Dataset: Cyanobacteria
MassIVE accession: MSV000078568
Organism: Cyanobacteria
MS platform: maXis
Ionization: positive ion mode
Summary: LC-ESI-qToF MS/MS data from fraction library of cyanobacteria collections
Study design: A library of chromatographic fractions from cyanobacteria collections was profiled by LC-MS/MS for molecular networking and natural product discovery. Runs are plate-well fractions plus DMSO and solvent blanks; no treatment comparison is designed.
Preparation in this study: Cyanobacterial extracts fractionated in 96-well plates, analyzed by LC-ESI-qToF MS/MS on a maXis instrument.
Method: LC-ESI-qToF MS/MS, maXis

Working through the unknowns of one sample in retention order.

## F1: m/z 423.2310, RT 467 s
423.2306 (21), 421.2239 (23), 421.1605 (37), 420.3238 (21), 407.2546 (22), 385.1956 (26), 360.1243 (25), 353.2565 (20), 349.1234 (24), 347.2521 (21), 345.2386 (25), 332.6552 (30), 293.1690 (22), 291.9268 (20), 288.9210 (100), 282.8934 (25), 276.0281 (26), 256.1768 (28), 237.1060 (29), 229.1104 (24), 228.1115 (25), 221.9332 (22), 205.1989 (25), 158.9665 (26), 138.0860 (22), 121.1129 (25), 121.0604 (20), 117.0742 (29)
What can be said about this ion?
Best ion formula, uncertain: C25H36KO3+. Another ion of the same compound would help confirm this.

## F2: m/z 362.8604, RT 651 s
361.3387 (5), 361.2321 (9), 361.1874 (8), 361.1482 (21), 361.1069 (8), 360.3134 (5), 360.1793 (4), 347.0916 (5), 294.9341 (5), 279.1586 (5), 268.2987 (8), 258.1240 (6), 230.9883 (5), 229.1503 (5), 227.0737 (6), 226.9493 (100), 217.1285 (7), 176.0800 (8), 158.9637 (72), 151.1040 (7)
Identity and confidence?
Likely inorganic or metal-containing ion.

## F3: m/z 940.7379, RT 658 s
938.8540 (5), 938.5739 (7), 937.6962 (5), 803.5698 (6), 714.4671 (6, C45H64NO6+), 635.2920 (6), 634.8784 (7), 627.2507 (6), 566.8918 (6), 549.4067 (5, C40H53O+), 538.9214 (5), 524.5993 (12), 523.5997 (33), 522.5958 (100, C36H76N+), 470.3058 (7, C32H40NO2+), 430.9162 (10), 396.8904 (6), 380.2607 (6, C25H34NO2+), 379.1867 (6, C24H27O4+), 362.9267 (5), 324.9889 (6), 287.1234 (8), 284.9561 (5), 264.9229 (6), 259.9075 (5), 226.9499 (25), 197.9759 (5), 158.9655 (16)
Which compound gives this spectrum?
Best ion formula, uncertain: C61H98NO6+.

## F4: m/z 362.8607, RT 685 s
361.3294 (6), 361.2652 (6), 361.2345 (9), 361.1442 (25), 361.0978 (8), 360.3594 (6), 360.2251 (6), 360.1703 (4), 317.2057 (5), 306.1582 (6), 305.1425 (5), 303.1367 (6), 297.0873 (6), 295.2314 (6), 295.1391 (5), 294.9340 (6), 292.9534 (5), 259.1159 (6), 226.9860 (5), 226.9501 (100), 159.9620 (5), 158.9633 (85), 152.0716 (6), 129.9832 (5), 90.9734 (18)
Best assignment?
Likely inorganic or metal-containing ion.

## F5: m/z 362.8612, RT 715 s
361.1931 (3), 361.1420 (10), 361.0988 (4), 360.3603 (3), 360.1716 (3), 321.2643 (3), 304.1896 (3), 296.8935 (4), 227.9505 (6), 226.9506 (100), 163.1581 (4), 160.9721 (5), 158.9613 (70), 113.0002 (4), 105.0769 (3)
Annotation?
Likely inorganic or metal-containing ion.

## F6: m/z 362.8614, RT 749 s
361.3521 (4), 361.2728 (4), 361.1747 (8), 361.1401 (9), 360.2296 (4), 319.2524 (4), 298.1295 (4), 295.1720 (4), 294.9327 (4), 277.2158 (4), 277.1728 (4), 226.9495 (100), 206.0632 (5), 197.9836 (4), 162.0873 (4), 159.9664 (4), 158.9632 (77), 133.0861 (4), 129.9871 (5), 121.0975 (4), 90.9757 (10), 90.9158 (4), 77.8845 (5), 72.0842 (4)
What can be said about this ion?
Likely inorganic or metal-containing ion.
